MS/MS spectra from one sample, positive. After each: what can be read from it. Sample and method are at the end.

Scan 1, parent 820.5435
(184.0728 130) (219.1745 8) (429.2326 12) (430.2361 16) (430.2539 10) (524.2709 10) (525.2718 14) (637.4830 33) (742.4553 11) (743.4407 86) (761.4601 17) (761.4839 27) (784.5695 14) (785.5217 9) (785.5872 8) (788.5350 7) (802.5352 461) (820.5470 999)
Likely the lipid PC 36:4;O (C44H80NO9P, [M+Na]+). This ion alone may not settle the call. Observed at 222 s.
Annotated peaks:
- 802.5352 = C44H78NNaO8P+ loss of H2O
- 820.5470 = C44H80NNaO9P+ precursor

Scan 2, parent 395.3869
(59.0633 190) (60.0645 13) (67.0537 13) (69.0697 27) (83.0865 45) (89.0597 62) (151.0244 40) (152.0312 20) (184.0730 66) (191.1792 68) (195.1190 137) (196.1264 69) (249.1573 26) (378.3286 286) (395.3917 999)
Small ions: 89.0597 C4H9O2+, 83.0865 C6H11+, 69.0697 C5H9+. Possible markers: 89.0597 (polyethylene glycol unit). Observed at 229 s.

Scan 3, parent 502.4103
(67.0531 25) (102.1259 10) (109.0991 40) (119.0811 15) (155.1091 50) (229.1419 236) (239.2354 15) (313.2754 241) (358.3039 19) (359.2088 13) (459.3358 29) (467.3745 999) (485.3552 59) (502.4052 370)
Best ion formula, uncertain: C28H56NO6+. Observed at 229 s.
Annotated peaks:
- 229.1419 = C12H21O4+
- 313.2754 = C19H37O3+ loss of C9H19NO3
- 467.3745 = C28H51O5+ loss of H2O + NH3
- 502.4052 = C28H56NO6+ precursor

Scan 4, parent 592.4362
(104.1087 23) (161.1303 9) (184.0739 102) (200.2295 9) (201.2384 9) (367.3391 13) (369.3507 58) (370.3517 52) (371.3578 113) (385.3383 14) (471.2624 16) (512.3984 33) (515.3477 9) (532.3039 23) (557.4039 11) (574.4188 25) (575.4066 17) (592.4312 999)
Best ion formula, uncertain: C31H63NO7P+. Observed at 233 s.

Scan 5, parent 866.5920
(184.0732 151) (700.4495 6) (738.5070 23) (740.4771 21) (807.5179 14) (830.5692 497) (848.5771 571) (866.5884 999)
A weak lead: PC 40:6;O2, C48H84NO10P, [M+H]+. Observed at 241 s.
Annotated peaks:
- 184.0732 = C5H15NO4P+
- 738.5070 = C41H73NO8P+ loss of C7H12O2
- 830.5692 = C48H81NO8P+ loss of 2 H2O
- 848.5771 = C48H83NO9P+ loss of H2O
- 866.5884 = C48H85NO10P+ precursor

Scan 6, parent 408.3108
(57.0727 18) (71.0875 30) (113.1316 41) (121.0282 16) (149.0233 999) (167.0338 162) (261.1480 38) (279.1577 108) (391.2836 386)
Ion C24H42NO4+, likely [M+NH4]+ of C24H38O4; structure open. Likely class: Benzene and substituted derivatives. Observed at 247 s.
Candidates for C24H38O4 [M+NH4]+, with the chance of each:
- 0.30 Bis(2-ethylhexyl) terephthalate, CCCCC(CC)COC(=O)c1ccc(C(=O)OCC(CC)CCCC)cc1
- 0.09 bis(2-ethylhexyl) benzene-1,3-dicarboxylate, CCCCC(CC)COC(=O)c1cccc(C(=O)OCC(CC)CCCC)c1
- 0.06 dioctyl benzene-1,4-dicarboxylate, CCCCCCCCOC(=O)c1ccc(C(=O)OCCCCCCCC)cc1
- 0.04 bis(6-methylheptyl) benzene-1,3-dicarboxylate, CC(C)CCCCCOC(=O)c1cccc(C(=O)OCCCCCC(C)C)c1
- 0.04 dioctyl benzene-1,3-dicarboxylate, CCCCCCCCOC(=O)c1cccc(C(=O)OCCCCCCCC)c1
- 0.47 none of these
Annotated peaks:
- 113.1316 = C8H17+
- 149.0233 = C8H5O3+
- 167.0338 = C8H7O4+
- 279.1577 = C16H23O4+ loss of C8H19N
- 391.2836 = C24H39O4+ loss of NH3

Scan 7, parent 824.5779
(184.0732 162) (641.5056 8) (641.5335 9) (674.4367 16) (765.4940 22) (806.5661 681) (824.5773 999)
Best ion formula, uncertain: C46H83NO9P+. Observed at 253 s.
Annotated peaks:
- 184.0732 = C5H15NO4P+
- 806.5661 = C46H81NO8P+ loss of H2O
- 824.5773 = C46H83NO9P+ precursor

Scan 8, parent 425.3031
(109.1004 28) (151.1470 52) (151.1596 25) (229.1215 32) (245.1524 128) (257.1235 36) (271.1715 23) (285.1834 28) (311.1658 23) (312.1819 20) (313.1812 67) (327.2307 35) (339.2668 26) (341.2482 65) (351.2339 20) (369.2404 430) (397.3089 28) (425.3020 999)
Best ion formula, uncertain: C28H41O3+. Observed at 257 s.
Annotated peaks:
- 109.1004 = C8H13+
- 229.1215 = C15H17O2+ loss of C13H24O
- 245.1524 = C16H21O2+ loss of C12H20O
- 285.1834 = C19H25O2+ loss of C9H16O
- 311.1658 = C20H23O3+ loss of C8H18
- 313.1812 = C20H25O3+ loss of C8H16
- 327.2307 = C22H31O2+ loss of C6H10O
- 339.2668 = C24H35O+ loss of C4H6O2
- 341.2482 = C23H33O2+ loss of C5H8O
- 351.2339 = C24H31O2+ loss of C4H10O
- 369.2404 = C24H33O3+ loss of C4H8
- 397.3089 = C27H41O2+ loss of CO
- 425.3020 = C28H41O3+ precursor

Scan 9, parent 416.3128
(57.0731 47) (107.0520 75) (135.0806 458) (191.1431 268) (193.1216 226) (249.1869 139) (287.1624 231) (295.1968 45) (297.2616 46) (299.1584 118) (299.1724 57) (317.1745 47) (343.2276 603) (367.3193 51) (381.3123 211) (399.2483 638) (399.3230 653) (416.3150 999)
Best ion formula, uncertain: C26H42NO3+. This scan alone may not settle the call. Observed at 262 s.

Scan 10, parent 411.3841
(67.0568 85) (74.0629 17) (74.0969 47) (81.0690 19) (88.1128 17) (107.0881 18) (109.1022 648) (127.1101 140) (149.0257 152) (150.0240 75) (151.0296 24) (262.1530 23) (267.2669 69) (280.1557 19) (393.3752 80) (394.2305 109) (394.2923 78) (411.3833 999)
Best ion formula, uncertain: C26H51O3+. This scan alone may not settle the call. Observed at 277 s.
Candidates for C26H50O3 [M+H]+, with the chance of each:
- 0.07 6-(oxiran-2-yl)hexyl octadecanoate, CCCCCCCCCCCCCCCCCC(=O)OCCCCCCC1CO1
- 0.03 5-(6-oxotridecan-5-yloxy)tridecan-6-one, CCCCCCCC(=O)C(CCCC)OC(CCCC)C(=O)CCCCCCC
- 0.90 none of these
Annotated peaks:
- 109.1022 = C8H13+
- 267.2669 = C18H35O+ loss of C8H16O2
- 393.3752 = C26H49O2+ loss of H2O
- 411.3833 = C26H51O3+ precursor

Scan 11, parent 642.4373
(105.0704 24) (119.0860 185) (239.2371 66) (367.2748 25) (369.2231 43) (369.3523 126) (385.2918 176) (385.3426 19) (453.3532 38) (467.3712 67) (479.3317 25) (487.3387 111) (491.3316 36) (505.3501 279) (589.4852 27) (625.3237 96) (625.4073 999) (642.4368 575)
Small ions: 119.0860 C9H11+. Observed at 279 s.

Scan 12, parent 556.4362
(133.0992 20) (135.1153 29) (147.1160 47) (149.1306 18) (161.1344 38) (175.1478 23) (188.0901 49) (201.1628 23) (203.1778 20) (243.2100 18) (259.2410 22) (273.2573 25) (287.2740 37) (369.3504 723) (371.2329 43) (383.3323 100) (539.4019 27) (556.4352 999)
Best ion formula, uncertain: C35H58NO4+. This scan alone may not settle the call. Observed at 302 s.
Annotated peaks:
- 147.1160 = C11H15+
- 287.2740 = C21H35+
- 369.3504 = C27H45+ loss of C8H13NO4
- 383.3323 = C27H43O+ loss of C8H15NO3
- 556.4352 = C35H58NO4+ precursor

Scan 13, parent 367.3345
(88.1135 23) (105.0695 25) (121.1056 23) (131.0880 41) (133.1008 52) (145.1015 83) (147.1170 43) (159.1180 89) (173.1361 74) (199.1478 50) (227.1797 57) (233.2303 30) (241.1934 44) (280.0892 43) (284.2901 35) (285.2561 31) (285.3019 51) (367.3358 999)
The ion is C27H43+. Observed at 306 s.

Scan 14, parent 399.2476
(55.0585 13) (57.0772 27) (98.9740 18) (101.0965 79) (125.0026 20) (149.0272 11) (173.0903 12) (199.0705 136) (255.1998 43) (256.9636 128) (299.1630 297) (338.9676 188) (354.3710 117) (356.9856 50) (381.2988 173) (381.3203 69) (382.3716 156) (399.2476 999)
[M+H]+ of C18H39O7P; a weak lead is Tri(butoxyethyl)phosphate, CCCCOCCOP(=O)(OCCOCCCC)OCCOCCCC or something close to it. Observed at 306 s.

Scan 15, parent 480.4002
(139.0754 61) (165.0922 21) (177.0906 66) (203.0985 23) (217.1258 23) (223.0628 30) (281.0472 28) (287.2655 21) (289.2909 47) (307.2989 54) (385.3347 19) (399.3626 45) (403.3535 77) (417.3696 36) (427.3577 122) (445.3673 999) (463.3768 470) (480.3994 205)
Ion C29H54NO4+, likely [M+NH4]+ of C29H50O4; structure open. Observed at 306 s.
Candidates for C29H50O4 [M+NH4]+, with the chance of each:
- 0.19 Alpha-Tocospiro A, CC(=O)C1(O)C(C)=C(C)C(=O)C12CCC(C)(CCCC(C)CCCC(C)CCCC(C)C)O2
- 0.12 CC1=C(C)C(=O)C2(CCC(C)(O)CCCC(C)CCCC(C)CCCC(C)C)OC2(C)C1=O
- 0.07 CC(=O)C12OC(C)(CCCC(C)CCCC(C)CCCC(C)C)CCC1(O)C(=O)C(C)=C2C
- 0.62 none of these
Annotated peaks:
- 139.0754 = C8H11O2+
- 177.0906 = C11H13O2+
- 307.2989 = C21H39O+ loss of C8H15NO3
- 399.3626 = C28H47O+ loss of CH7NO3
- 427.3577 = C29H47O2+ loss of 2 H2O + NH3
- 445.3673 = C29H49O3+ loss of H2O + NH3
- 463.3768 = C29H51O4+ loss of NH3
- 480.3994 = C29H54NO4+ precursor

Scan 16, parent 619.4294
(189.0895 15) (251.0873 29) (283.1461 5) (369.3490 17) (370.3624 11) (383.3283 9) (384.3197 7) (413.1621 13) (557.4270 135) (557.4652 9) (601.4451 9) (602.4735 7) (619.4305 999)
The ion is C38H60NaO5+. This ion alone may not settle the call. Observed at 306 s.

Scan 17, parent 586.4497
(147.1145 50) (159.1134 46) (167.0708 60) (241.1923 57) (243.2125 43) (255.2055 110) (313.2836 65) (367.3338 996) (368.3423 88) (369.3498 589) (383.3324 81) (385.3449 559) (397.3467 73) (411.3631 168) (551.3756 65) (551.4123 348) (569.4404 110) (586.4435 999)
Ion C36H60NO5+, likely [M+NH4]+ of C36H56O5; structure open. Likely class: Steroids and steroid derivatives. Observed at 308 s.
Annotated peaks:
- 167.0708 = C9H11O3+
- 367.3338 = C27H43+
- 369.3498 = C27H45+
- 383.3324 = C27H43O+
- 385.3449 = C27H45O+
- 397.3467 = C28H45O+ loss of C8H15NO4
- 411.3631 = C29H47O+ loss of C7H13NO4
- 551.4123 = C36H55O4+ loss of H2O + NH3
- 569.4404 = C36H59NO4+•
- 586.4435 = C36H60NO5+ precursor

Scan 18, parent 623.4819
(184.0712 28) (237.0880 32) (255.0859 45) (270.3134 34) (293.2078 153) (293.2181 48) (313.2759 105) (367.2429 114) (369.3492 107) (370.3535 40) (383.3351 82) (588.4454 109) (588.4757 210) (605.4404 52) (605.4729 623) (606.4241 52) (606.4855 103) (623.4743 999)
Precursor loses H2O to 605.4729, H2O + NH3 to 588.4454. Observed at 318 s.

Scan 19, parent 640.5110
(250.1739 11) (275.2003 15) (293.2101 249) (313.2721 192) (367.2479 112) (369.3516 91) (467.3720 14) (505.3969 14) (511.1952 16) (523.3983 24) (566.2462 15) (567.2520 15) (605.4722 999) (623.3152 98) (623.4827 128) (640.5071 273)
Best ion formula, uncertain: C37H70NO7+. Observed at 318 s.

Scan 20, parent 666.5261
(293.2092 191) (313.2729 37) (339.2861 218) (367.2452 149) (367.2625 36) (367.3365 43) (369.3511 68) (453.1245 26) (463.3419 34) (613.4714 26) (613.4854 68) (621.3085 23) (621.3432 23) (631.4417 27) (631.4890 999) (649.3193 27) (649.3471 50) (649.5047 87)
Best ion formula, uncertain: C39H72NO7+. Observed at 319 s.
Annotated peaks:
- 293.2092 = C18H29O3+
- 369.3511 = C27H45+
- 613.4854 = C39H65O5+ loss of 2 H2O + NH3
- 631.4890 = C39H67O6+ loss of H2O + NH3
- 649.5047 = C39H69O7+ loss of NH3

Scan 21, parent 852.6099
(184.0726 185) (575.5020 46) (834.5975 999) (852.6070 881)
Ion C48H87NO9P+, likely [M+H]+ of C48H86NO9P; structure open. This scan alone may not settle the call. Observed at 320 s.
Annotated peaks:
- 184.0726 = C5H15NO4P+
- 575.5020 = C37H67O4+
- 834.5975 = C48H85NO8P+ loss of H2O
- 852.6070 = C48H87NO9P+ precursor

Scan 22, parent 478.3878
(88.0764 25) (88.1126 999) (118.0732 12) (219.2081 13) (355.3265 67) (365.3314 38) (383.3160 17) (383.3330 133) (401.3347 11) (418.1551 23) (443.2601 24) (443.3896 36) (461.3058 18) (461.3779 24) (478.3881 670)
Best ion formula, uncertain: C29H52NO4+. This scan alone may not settle the call. Observed at 324 s.
Annotated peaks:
- 88.1126 = C5H14N+
- 383.3330 = C27H43O+ loss of C2H9NO3
- 478.3881 = C29H52NO4+ precursor

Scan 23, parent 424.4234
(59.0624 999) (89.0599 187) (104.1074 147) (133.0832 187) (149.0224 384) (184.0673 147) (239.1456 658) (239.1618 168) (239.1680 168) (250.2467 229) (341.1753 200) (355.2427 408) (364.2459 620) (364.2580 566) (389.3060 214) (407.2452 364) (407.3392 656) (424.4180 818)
Small ions: 104.1074 C5H14NO+, 89.0599 C4H9O2+. Possible markers: 89.0599 (polyethylene glycol unit). Observed at 329 s.

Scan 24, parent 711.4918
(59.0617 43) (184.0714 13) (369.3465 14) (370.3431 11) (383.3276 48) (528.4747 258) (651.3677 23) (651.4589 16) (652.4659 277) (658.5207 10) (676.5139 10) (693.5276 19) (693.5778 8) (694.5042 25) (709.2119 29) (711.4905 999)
Best ion formula, uncertain: C42H67N2O7+. This ion alone may not settle the call. Observed at 330 s.

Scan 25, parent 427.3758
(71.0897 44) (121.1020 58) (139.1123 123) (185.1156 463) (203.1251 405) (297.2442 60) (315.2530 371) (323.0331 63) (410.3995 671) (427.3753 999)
Best ion formula, uncertain: C26H51O4+. This scan alone may not settle the call. Observed at 334 s.

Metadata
Source: Rattus norvegicus
Genotype: high capacity runner
Time: 52 weeks of diet
Treatment: ad libitum feeding
Feeding state: Fed
Method: reversed phase LC-QTOF
Material: plasma
Study: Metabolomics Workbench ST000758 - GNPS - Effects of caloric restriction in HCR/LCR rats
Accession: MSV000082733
